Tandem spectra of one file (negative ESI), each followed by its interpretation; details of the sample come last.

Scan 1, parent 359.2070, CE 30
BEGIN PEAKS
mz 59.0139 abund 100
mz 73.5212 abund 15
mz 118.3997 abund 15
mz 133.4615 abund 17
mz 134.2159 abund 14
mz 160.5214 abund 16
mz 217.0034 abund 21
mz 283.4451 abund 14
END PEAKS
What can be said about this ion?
Best ion formula, uncertain: C18H31O7-. Some main peaks are unassigned, so the spectrum may be mixed. The spectrum may be mixed. Observed at 29.8 min.

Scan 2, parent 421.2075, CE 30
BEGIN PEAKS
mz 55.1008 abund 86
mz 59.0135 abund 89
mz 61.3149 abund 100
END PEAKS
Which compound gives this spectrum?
Ion formula C19H33O10-; adduct and structure open. Another ion of the same compound would help confirm this. Some main peaks are unassigned, so the spectrum may be mixed. Observed at 29.8 min.

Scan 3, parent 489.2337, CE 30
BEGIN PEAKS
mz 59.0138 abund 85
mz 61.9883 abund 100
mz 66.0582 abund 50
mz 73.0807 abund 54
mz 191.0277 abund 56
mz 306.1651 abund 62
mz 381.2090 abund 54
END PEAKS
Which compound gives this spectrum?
Best ion formula, uncertain: C23H37O11-. Another ion of the same compound would help confirm this. Some main peaks are unassigned, so the spectrum may be mixed. The spectrum may be mixed. Observed at 29.8 min.

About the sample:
Source: Caenorhabditis elegans
Mass spectrometer: Thermo Orbitrap ID-X Tribrid
Preparation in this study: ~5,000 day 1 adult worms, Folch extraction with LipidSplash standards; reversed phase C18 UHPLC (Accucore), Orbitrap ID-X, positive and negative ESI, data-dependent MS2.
Time: day 1 adult
Material: whole worms (day 1 adults)
Method: negative mode lipidomics, C18
Genotype: osm-8(dr170) mutant
Medium: NGM plates with OP50, 51 mM NaCl
Dataset: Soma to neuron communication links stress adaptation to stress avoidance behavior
